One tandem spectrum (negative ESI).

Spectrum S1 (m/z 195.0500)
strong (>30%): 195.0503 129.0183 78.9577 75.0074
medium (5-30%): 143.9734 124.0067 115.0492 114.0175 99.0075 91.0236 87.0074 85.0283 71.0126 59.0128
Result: Ion formula C6H11O7-; adduct and structure open. This scan alone may not settle the call. Observed at 8.4 min. CE 35.

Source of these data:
Organism or sample type: Mus musculus
Acquired on: Thermo Q Exactive Orbitrap
Preparation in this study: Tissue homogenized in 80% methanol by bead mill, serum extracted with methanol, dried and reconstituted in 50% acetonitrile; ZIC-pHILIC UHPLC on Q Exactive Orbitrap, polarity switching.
Time: embryonic day 15
Material: fetal brain
Health: normal pregnancy (euglycemic)
Genotype: wild type dam
Treatment: 13C-glucose infusion of dam for 3 hours
Study: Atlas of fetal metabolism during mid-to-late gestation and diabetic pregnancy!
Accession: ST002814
